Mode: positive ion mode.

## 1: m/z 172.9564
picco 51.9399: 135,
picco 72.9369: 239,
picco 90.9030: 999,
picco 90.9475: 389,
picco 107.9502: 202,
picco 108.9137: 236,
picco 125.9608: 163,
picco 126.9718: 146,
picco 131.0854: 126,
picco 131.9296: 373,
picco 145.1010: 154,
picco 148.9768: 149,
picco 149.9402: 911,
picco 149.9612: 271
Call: Likely inorganic or metal-containing ion. Retention 15.0 min.

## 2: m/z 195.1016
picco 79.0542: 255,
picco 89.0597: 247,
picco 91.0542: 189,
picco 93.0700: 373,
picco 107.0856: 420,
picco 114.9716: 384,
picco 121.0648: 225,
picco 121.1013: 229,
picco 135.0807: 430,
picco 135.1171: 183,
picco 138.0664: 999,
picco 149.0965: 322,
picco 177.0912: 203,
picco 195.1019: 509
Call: C11H15O3+; most likely C11H14O3 as [M+H]+. No structure assigned. Retention 15.0 min.
Peaks: 79.0542 C6H7+ (C5H8O3 lost); 91.0542 C7H7+ (C4H8O3 lost); 93.0700 C7H9+ (C4H6O3 lost); 107.0856 C8H11+ (C3H4O3 lost); 121.0648 C8H9O+ (C3H6O2 lost); 121.1013 C9H13+ (C2H2O3 lost); 135.0807 C9H11O+ (C2H4O2 lost); 138.0664 C8H10O2+•; 149.0965 C10H13O+ (CH2O2 lost); 177.0912 C11H13O2+ (H2O lost); 195.1019 precursor

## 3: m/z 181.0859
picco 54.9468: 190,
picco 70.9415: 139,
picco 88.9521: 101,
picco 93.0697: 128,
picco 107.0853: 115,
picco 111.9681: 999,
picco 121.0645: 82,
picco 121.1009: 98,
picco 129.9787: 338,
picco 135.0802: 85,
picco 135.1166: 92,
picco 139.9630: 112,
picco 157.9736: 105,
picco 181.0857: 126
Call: Tentative composition C10H13O3+. Much of the strong signal is not assigned to this ion. Retention 15.0 min.

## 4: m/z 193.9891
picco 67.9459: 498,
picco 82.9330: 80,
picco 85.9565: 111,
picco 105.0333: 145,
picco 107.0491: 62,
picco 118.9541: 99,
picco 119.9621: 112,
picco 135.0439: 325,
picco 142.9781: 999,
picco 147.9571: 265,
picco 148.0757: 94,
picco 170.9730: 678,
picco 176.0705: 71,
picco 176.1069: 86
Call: Formula: undetermined. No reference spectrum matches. Retention 15.0 min.

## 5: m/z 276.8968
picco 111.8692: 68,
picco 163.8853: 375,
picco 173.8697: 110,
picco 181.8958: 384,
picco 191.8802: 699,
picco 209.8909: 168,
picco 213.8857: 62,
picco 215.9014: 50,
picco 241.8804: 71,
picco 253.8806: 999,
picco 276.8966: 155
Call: Likely inorganic or metal-containing ion. Retention 15.0 min.

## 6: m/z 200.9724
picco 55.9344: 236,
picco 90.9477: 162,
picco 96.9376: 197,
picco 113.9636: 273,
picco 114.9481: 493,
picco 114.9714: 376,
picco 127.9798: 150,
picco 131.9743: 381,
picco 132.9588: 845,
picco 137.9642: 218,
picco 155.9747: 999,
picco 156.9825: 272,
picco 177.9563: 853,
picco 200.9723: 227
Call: Likely inorganic or metal-containing ion. Retention 15.0 min.

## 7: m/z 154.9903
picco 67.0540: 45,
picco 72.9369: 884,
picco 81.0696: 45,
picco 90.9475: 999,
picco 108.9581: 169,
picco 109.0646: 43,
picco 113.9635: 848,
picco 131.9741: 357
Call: Likely inorganic or metal-containing ion. Retention 15.1 min.

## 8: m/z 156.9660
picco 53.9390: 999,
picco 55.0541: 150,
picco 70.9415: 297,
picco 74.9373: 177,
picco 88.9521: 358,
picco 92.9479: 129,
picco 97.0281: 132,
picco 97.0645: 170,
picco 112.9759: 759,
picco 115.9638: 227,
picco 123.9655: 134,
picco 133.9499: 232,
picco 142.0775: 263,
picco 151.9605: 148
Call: Neutral losses: CO2 to 112.9759. Formula: undetermined. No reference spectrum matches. Retention 15.1 min.

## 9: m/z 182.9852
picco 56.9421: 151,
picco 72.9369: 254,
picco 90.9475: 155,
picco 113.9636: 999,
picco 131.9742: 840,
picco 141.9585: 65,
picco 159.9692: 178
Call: Likely inorganic or metal-containing ion. Retention 15.1 min.

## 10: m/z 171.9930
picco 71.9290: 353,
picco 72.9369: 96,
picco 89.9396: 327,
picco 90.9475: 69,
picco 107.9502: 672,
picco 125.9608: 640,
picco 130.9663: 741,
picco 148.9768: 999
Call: Likely inorganic or metal-containing ion. Retention 15.1 min.

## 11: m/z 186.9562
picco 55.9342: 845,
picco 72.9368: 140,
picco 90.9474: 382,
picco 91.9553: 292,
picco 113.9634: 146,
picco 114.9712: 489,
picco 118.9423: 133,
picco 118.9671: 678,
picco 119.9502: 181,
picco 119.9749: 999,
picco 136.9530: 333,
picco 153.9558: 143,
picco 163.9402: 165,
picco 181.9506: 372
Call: Likely inorganic or metal-containing ion. Retention 15.1 min.

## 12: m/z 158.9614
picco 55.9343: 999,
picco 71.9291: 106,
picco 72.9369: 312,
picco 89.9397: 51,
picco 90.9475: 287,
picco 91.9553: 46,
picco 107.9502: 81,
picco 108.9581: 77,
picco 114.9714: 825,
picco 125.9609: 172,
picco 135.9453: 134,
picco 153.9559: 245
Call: Likely inorganic or metal-containing ion. Retention 15.1 min.

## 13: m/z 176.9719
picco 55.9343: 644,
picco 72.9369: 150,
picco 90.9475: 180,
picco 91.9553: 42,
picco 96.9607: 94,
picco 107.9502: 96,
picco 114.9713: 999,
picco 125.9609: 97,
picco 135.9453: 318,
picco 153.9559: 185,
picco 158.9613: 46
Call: Likely inorganic or metal-containing ion. Retention 15.1 min.

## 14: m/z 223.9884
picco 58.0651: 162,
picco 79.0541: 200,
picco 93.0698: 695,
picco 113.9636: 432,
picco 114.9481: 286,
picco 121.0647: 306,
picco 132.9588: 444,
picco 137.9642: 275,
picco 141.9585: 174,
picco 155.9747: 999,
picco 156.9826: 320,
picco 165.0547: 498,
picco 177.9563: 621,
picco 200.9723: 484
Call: Likely inorganic or metal-containing ion. Retention 15.1 min.

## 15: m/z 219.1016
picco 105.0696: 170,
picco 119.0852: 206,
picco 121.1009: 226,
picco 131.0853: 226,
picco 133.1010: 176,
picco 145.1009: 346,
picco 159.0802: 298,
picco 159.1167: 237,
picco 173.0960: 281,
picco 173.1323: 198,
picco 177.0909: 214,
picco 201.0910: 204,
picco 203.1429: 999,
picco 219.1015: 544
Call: Ion formula C13H15O3+; adduct and structure open. Retention 15.1 min.
Peaks: 105.0696 C8H9+ (C5H6O3 lost); 119.0852 C9H11+ (C4H4O3 lost); 121.1009 C9H13+ (C4H2O3 lost); 131.0853 C10H11+ (C3H4O3 lost); 133.1010 C10H13+ (C3H2O3 lost); 145.1009 C11H13+ (C2H2O3 lost); 159.0802 C11H11O+ (C2H4O2 lost); 173.0960 C12H13O+ (CH2O2 lost); 177.0909 C11H13O2+ (C2H2O lost); 201.0910 C13H13O2+ (H2O lost); 219.1015 precursor

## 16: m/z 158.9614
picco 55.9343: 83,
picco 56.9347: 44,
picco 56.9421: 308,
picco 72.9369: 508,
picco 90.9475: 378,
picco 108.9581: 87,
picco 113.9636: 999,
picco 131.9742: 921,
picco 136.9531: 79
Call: Likely inorganic or metal-containing ion. Retention 15.1 min.

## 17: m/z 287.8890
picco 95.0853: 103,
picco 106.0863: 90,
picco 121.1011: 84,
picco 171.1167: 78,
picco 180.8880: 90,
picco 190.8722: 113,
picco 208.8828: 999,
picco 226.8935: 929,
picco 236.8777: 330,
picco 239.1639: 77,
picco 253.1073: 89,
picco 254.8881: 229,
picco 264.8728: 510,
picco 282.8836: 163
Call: Likely inorganic or metal-containing ion. Retention 15.1 min.

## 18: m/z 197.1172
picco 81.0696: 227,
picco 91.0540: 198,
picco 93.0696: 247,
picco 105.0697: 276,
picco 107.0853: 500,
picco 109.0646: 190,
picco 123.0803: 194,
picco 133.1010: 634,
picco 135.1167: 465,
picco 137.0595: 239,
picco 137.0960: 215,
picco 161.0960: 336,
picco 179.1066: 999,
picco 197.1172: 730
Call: Tentatively Loliolide, CC1(C)CC(O)CC2(C)OC(=O)C=C12 (C11H16O3, [M+H]+). Class: Benzofurans. Retention 15.1 min.
Peaks: 81.0696 C6H9+ (C5H8O3 lost); 91.0540 C7H7+ (C4H10O3 lost); 93.0696 C7H9+ (C4H8O3 lost); 105.0697 C8H9+ (C3H8O3 lost); 107.0853 C8H11+ (C3H6O3 lost); 109.0646 C7H9O+ (C4H8O2 lost); 123.0803 C8H11O+ (C3H6O2 lost); 133.1010 C10H13+ (CH2O2 + H2O lost); 135.1167 C10H15+ (CH2O3 lost); 137.0595 C8H9O2+ (C3H8O lost); 137.0960 C9H13O+ (C2H4O2 lost); 161.0960 C11H13O+ (2 H2O lost); 179.1066 C11H15O2+ (H2O lost); 197.1172 precursor
Ranked candidates for C11H16O3 [M+H]+: Loliolide, CC1(C)CC(O)CC2(C)OC(=O)C=C12, p=0.67; not listed, p=0.33

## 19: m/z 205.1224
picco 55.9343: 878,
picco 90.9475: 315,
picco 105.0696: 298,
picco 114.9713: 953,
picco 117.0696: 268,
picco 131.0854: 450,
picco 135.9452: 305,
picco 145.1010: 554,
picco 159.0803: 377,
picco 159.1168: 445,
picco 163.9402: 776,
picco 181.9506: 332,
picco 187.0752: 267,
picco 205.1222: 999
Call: Ion formula C13H17O2+; adduct and structure open. Retention 15.1 min.
Peaks: 105.0696 C8H9+ (C5H8O2 lost); 117.0696 C9H9+ (C4H8O2 lost); 131.0854 C10H11+ (C3H6O2 lost); 145.1010 C11H13+ (C2H4O2 lost); 159.0803 C11H11O+ (C2H6O lost); 159.1168 C12H15+ (CH2O2 lost); 205.1222 precursor

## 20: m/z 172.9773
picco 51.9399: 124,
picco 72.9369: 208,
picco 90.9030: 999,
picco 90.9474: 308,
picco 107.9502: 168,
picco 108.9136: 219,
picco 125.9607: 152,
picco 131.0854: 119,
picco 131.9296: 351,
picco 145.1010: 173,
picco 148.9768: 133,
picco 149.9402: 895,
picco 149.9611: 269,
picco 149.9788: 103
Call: Likely inorganic or metal-containing ion. Retention 15.2 min.

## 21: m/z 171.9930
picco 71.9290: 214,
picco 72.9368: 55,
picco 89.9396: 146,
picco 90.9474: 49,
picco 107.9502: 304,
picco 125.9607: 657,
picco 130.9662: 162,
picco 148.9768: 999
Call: Likely inorganic or metal-containing ion. Retention 15.2 min.

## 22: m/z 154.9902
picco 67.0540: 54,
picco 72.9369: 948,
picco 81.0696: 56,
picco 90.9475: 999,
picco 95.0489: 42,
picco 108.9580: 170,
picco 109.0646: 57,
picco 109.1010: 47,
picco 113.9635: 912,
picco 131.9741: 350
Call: Likely inorganic or metal-containing ion. Retention 15.2 min.

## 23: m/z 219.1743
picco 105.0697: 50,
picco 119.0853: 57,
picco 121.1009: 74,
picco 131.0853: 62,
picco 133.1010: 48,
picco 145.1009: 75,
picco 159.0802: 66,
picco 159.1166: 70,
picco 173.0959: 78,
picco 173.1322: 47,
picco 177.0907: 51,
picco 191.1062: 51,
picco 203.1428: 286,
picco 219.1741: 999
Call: Likely 3,5-Di-tert-butyl-4-hydroxybenzyl alcohol, CC(C)(C)c1cc(CO)cc(C(C)(C)C)c1O (C15H24O2, [M+H-H2O]+). Retention 15.2 min.
Peaks: 105.0697 C8H9+ (C7H14O lost); 119.0853 C9H11+ (C6H12O lost); 121.1009 C9H13+ (C6H10O lost); 131.0853 C10H11+ (C5H12O lost); 133.1010 C10H13+ (C5H10O lost); 145.1009 C11H13+ (C4H10O lost); 159.1166 C12H15+ (C3H8O lost); 173.1322 C13H17+ (C2H6O lost); 203.1428 C14H19O+ (CH4 lost); 219.1741 precursor
Ranked candidates for C15H24O2 [M+H-H2O]+: 3,5-Di-tert-butyl-4-hydroxybenzyl alcohol, CC(C)(C)c1cc(CO)cc(C(C)(C)C)c1O, p=0.77; pentadeca-6,8-dien-4-yne-1,10-diol, CCCCCC(O)C=CC=CC#CCCCO, p=0.03; not listed, p=0.20

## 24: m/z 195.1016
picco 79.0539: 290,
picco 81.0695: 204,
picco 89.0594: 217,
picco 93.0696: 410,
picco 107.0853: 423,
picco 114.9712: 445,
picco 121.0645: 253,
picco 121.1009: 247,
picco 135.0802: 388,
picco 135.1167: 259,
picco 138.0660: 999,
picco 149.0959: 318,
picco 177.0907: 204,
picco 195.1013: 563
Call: C11H15O3+; most likely C11H14O3 as [M+H]+. No structure assigned. Retention 15.2 min.
Peaks: 79.0539 C6H7+ (C5H8O3 lost); 81.0695 C6H9+ (C5H6O3 lost); 93.0696 C7H9+ (C4H6O3 lost); 107.0853 C8H11+ (C3H4O3 lost); 121.0645 C8H9O+ (C3H6O2 lost); 121.1009 C9H13+ (C2H2O3 lost); 135.0802 C9H11O+ (C2H4O2 lost); 149.0959 C10H13O+ (CH2O2 lost); 177.0907 C11H13O2+ (H2O lost); 195.1013 precursor

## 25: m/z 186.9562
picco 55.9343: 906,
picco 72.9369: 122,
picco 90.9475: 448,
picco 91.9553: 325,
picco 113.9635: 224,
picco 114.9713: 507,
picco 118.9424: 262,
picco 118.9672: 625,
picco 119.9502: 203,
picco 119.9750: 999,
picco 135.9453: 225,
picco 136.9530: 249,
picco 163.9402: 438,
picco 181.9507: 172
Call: Likely inorganic or metal-containing ion. Retention 15.2 min.

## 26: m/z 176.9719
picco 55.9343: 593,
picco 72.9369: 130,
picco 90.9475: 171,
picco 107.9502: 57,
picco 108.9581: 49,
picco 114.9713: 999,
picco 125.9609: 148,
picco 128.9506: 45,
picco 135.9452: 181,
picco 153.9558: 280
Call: Likely inorganic or metal-containing ion. Retention 15.2 min.

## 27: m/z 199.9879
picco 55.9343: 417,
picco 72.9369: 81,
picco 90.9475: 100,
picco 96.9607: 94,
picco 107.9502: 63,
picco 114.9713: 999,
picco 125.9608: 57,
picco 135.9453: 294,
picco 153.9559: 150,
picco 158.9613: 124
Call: Likely inorganic or metal-containing ion. Retention 15.2 min.

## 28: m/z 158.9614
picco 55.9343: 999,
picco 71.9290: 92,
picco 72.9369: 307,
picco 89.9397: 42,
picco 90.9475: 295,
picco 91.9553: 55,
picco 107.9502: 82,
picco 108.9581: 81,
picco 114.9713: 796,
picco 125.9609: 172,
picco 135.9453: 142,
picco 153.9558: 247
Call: Likely inorganic or metal-containing ion. Retention 15.2 min.

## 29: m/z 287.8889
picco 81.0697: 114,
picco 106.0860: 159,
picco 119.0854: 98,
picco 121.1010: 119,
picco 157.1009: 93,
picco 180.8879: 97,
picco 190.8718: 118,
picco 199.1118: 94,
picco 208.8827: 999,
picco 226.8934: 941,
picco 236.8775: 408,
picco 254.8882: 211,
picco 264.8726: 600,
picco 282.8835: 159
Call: Likely inorganic or metal-containing ion. Retention 15.2 min.

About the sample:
Instrument: Orbitrap Fusion Lumos
Sample: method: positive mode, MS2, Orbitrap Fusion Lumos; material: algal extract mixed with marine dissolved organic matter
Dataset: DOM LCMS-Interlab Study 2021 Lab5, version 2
